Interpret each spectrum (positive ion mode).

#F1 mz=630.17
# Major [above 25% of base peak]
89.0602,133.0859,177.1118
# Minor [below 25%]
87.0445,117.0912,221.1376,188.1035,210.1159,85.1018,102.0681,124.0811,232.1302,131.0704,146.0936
Fragments with one fitting formula: 89.0602 C4H9O2+, 87.0445 C4H7O2+, 85.1018 C6H13+. No formula scored well. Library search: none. RT 469 s.

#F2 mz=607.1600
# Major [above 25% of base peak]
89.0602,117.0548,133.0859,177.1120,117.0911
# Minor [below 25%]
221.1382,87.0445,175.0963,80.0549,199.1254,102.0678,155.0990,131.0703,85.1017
Fragments with one fitting formula: 117.0548 C5H9O3+, 89.0602 C4H9O2+, 87.0445 C4H7O2+, 85.1017 C6H13+. No formula scored well. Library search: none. RT 470 s.

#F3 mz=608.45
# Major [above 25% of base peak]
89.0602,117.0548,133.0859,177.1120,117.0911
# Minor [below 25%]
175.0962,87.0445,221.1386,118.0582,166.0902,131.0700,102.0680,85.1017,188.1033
Fragments with one fitting formula: 117.0548 C5H9O3+, 89.0602 C4H9O2+, 87.0445 C4H7O2+, 85.1017 C6H13+. No formula scored well. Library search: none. RT 470 s.

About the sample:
Sample origin: Homo sapiens
MS platform: Q Exactive
This injection: method: Q Exactive; material: feces
Study: AMG SeedGrant
Tags: fecal, American gut, uk gut
Accession: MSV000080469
